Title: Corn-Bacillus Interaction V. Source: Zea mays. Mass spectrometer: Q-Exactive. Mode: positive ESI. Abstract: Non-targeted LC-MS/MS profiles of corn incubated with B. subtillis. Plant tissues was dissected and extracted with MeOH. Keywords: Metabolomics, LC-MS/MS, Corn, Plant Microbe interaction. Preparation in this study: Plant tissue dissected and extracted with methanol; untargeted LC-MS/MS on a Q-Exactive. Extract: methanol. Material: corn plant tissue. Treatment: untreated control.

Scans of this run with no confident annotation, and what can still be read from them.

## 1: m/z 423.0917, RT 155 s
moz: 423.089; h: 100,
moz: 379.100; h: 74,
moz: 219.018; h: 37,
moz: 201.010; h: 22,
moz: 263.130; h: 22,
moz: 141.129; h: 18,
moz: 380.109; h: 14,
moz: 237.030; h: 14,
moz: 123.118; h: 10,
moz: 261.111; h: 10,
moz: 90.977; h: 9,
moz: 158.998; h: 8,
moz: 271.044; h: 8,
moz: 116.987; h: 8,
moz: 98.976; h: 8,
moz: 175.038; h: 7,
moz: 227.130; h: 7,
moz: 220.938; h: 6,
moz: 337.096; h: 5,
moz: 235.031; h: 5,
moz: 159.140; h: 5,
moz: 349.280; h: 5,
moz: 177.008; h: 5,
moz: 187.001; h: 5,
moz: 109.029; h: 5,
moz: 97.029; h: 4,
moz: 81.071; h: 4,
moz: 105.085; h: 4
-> Ion formula C17H20NaO11+; adduct and structure open. Another ion of the same compound would help confirm this.

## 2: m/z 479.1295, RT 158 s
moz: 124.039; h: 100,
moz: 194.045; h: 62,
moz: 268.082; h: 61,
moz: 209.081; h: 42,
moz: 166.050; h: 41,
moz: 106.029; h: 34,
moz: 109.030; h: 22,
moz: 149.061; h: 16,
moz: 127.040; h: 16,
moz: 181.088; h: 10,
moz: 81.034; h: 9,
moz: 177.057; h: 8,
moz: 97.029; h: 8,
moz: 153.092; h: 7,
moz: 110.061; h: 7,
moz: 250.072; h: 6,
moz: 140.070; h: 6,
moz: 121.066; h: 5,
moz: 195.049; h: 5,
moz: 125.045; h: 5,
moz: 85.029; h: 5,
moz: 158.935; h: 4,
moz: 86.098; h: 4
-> Fragments with one fitting formula: 124.039 C6H6NO2+, 121.066 C8H9O+, 110.061 C6H8NO+, 97.029 C5H5O2+, 81.034 C5H5O+.

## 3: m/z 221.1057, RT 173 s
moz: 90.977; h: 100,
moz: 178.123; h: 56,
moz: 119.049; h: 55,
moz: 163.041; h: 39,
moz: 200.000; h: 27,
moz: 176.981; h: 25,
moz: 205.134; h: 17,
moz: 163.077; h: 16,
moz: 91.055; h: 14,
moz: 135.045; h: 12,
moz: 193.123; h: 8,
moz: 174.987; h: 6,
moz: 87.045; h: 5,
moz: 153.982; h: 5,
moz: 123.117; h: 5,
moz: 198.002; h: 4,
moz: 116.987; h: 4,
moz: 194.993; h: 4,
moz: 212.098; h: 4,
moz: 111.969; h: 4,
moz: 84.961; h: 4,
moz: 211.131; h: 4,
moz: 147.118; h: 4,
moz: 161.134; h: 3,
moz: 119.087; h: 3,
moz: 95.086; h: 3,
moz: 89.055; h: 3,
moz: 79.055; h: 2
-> Fragments with one fitting formula: 91.055 C7H7+, 87.045 C4H7O2+.

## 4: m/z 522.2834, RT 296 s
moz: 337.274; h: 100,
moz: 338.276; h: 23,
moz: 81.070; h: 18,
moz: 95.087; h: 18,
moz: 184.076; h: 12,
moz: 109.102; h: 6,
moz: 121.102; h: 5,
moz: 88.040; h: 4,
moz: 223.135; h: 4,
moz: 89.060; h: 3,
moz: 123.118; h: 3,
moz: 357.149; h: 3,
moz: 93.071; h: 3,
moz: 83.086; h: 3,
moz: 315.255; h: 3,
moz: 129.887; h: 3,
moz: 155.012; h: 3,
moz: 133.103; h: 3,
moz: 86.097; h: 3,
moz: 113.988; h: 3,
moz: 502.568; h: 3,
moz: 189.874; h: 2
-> Likely the lipid LPS 18:2 (C24H44NO9P, [M+H]+).
Peaks:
m/z 337.274 C21H37O3+
m/z 184.076 C12H10NO+
m/z 109.102 C8H13+
m/z 95.087 C7H11+
m/z 88.040 C3H6NO2+
m/z 81.070 C6H9+

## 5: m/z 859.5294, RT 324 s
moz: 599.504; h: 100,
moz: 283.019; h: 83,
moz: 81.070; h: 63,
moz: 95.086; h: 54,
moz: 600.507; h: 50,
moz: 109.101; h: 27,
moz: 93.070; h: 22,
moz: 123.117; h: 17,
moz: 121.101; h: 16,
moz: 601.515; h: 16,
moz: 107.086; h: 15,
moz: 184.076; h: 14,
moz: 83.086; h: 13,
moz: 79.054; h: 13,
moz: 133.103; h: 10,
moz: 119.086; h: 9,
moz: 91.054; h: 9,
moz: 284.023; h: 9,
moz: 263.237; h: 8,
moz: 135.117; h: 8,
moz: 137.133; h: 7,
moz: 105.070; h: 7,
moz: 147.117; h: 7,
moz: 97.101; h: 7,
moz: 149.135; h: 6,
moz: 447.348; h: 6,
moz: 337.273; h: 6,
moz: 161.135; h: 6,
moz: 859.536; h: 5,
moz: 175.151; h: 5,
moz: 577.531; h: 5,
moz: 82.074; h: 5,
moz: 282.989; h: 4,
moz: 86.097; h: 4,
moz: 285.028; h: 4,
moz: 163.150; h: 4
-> Tentatively the lipid PI 36:4 (C45H79O13P, [M+H]+).
Peaks:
m/z 859.536 C45H80O13P+ precursor
m/z 599.504 C39H67O4+
m/z 577.531 C34H74O4P+
m/z 447.348 C28H47O4+
m/z 337.273 C21H37O3+
m/z 263.237 C18H31O+
m/z 147.117 C11H15+
m/z 137.133 C10H17+
m/z 135.117 C10H15+
m/z 123.117 C9H15+
m/z 121.101 C9H13+
m/z 119.086 C9H11+
m/z 109.101 C8H13+
m/z 107.086 C8H11+
m/z 105.070 C8H9+
m/z 97.101 C7H13+
m/z 95.086 C7H11+
m/z 93.070 C7H9+
m/z 91.054 C7H7+
m/z 83.086 C6H11+
m/z 81.070 C6H9+
m/z 79.054 C6H7+

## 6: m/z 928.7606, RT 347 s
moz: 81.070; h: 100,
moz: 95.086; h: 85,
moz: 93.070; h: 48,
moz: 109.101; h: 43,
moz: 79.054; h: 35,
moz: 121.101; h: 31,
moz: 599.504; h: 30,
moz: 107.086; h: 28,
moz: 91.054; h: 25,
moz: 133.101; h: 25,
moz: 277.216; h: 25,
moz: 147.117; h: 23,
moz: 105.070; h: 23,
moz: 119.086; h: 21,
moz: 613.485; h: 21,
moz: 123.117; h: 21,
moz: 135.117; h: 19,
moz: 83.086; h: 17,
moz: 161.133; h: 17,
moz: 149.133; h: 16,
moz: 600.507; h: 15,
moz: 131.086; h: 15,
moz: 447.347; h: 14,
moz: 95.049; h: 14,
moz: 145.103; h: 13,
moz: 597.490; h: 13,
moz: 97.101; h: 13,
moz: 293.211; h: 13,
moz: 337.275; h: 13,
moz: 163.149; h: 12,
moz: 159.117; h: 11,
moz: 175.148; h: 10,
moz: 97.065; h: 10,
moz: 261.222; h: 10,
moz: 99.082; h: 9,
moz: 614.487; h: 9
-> Tentative composition C57H102NO8+.
Peaks:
m/z 613.485 C39H65O5+
m/z 599.504 C39H67O4+
m/z 597.490 C39H65O4+
m/z 447.347 C28H47O4+
m/z 337.275 C21H37O3+
m/z 293.211 C18H29O3+
m/z 277.216 C18H29O2+
m/z 261.222 C18H29O+
m/z 175.148 C13H19+
m/z 163.149 C12H19+
m/z 161.133 C12H17+
m/z 159.117 C12H15+
m/z 149.133 C11H17+
m/z 147.117 C11H15+
m/z 135.117 C10H15+
m/z 133.101 C10H13+
m/z 131.086 C10H11+
m/z 123.117 C9H15+
m/z 121.101 C9H13+
m/z 119.086 C9H11+
m/z 109.101 C8H13+
m/z 107.086 C8H11+
m/z 105.070 C8H9+
m/z 97.101 C7H13+
m/z 97.065 C6H9O+
m/z 95.086 C7H11+
m/z 95.049 C6H7O+
m/z 93.070 C7H9+
m/z 91.054 C7H7+
m/z 83.086 C6H11+
m/z 81.070 C6H9+
m/z 79.054 C6H7+

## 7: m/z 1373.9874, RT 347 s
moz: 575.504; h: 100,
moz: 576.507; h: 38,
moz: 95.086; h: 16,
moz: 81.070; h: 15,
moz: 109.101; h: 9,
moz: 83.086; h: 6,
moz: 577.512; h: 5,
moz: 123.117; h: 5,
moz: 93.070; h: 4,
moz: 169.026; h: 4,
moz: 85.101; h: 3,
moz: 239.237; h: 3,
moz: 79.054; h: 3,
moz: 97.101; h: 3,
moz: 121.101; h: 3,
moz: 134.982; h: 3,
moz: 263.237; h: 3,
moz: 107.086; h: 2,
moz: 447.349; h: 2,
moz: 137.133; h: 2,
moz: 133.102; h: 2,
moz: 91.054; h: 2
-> Tentative composition C76H143O16P2+. Some main peaks are unassigned, so the spectrum may be mixed.

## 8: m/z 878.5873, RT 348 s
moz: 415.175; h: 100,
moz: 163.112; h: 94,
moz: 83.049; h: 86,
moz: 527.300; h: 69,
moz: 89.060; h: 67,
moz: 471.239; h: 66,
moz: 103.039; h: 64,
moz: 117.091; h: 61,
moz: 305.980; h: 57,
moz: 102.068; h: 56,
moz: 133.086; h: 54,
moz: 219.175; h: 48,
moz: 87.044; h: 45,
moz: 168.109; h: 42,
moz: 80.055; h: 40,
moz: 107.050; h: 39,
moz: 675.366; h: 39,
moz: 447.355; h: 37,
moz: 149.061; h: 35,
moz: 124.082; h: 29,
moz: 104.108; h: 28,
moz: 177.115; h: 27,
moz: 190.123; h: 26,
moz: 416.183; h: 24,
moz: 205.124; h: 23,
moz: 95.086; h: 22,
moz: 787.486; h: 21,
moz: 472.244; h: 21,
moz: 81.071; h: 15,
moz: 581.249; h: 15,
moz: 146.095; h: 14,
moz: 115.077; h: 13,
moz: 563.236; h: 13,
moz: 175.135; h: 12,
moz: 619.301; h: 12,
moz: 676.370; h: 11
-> Fragments with one fitting formula: 133.086 C6H13O3+, 117.091 C6H13O2+, 103.039 C4H7O3+, 95.086 C7H11+, 89.060 C4H9O2+, 87.044 C4H7O2+, 83.049 C5H7O+, 81.071 C6H9+. Commonly read as 133.086 (polyethylene glycol unit), 89.060 (polyethylene glycol unit), though other structures fit.

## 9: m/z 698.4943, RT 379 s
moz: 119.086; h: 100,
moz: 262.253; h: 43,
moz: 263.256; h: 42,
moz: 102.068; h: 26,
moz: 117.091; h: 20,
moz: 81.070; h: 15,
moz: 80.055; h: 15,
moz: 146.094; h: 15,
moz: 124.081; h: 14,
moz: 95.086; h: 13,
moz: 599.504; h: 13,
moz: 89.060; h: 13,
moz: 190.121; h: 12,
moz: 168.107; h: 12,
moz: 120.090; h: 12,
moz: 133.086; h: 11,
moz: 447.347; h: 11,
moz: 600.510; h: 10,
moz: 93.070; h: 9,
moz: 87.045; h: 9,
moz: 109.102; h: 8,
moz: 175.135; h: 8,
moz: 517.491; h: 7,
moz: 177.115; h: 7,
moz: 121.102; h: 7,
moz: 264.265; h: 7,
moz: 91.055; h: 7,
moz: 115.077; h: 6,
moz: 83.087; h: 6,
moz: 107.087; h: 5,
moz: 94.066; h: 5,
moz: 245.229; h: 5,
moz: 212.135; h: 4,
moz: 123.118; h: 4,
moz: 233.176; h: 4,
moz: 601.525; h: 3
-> Fragments with one fitting formula: 133.086 C6H13O3+, 119.086 C9H11+, 117.091 C6H13O2+, 95.086 C7H11+, 93.070 C7H9+, 89.060 C4H9O2+, 87.045 C4H7O2+, 81.070 C6H9+.

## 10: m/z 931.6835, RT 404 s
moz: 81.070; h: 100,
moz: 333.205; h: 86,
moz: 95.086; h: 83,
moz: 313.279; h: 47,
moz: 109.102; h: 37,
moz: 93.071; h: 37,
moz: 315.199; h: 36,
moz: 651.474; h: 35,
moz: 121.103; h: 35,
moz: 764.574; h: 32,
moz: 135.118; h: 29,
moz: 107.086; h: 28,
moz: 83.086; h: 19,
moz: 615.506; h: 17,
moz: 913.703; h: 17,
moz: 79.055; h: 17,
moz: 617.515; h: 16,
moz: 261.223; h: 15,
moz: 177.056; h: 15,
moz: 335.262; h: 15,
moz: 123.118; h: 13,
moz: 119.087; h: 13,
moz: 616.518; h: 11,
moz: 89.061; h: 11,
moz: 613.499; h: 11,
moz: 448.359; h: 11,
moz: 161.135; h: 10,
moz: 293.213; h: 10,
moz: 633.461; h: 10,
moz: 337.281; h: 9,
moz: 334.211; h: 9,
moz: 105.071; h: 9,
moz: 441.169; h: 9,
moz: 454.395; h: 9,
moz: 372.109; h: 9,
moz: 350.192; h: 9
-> Tentative composition C57H96KO7+.
Peaks:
m/z 764.574 C47H81KO5+•
m/z 651.474 C40H68KO4+
m/z 617.515 C39H69O5+
m/z 613.499 C43H65O2+
m/z 333.205 C20H29O4+
m/z 293.213 C18H29O3+
m/z 123.118 C9H15+
m/z 107.086 C8H11+
m/z 105.071 C8H9+
m/z 95.086 C7H11+
m/z 93.071 C7H9+
m/z 83.086 C6H11+
m/z 81.070 C6H9+
m/z 79.055 C6H7+

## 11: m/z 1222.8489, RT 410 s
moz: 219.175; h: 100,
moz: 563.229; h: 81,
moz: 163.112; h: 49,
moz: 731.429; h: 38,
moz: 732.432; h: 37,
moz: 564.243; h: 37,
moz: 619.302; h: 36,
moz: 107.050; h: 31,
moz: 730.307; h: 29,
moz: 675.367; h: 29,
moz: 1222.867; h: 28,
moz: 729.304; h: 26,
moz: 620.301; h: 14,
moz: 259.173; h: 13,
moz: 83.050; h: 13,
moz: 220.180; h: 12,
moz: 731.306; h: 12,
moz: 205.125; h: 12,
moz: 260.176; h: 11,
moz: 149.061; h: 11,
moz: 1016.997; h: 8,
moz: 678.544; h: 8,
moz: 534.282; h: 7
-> Fragments with one fitting formula: 163.112 C11H15O+, 83.050 C5H7O+.

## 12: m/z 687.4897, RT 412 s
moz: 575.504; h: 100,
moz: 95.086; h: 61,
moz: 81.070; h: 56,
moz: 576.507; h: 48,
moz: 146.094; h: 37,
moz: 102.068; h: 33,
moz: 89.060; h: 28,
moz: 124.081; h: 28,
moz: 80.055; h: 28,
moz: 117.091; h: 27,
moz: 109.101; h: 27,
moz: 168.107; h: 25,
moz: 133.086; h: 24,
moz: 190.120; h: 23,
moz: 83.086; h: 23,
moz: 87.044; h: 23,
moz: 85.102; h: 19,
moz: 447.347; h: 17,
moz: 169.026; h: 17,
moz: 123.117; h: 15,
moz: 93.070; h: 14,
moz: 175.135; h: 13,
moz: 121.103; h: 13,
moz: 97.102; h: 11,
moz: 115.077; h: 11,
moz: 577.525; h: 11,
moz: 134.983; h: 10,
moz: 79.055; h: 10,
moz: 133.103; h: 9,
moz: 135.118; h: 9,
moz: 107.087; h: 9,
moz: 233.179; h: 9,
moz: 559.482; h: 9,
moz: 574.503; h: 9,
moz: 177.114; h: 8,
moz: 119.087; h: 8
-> Fragments with one fitting formula: 133.086 C6H13O3+, 123.117 C9H15+, 109.101 C8H13+, 95.086 C7H11+, 93.070 C7H9+, 89.060 C4H9O2+, 87.044 C4H7O2+, 85.102 C6H13+, 83.086 C6H11+, 81.070 C6H9+, 79.055 C6H7+. Commonly read as 133.086 (polyethylene glycol unit), 89.060 (polyethylene glycol unit), though other structures fit.

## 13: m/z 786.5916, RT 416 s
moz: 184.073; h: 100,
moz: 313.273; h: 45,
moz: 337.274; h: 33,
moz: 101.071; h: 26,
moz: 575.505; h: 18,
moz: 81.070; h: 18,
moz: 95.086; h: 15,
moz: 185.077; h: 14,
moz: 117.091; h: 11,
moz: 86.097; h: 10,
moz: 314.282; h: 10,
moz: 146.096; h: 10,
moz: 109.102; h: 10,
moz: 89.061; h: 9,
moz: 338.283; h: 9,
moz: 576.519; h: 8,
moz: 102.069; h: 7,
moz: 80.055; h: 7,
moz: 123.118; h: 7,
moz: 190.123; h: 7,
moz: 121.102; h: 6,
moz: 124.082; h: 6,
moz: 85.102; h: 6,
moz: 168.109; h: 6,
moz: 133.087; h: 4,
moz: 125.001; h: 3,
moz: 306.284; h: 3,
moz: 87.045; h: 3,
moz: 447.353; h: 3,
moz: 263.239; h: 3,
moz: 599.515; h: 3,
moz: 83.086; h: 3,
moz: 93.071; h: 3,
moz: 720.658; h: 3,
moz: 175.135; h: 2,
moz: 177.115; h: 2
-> Fragments with one fitting formula: 146.096 C10H12N+, 117.091 C6H13O2+, 101.071 C4H9N2O+, 95.086 C7H11+, 86.097 C5H12N+, 85.102 C6H13+, 81.070 C6H9+.
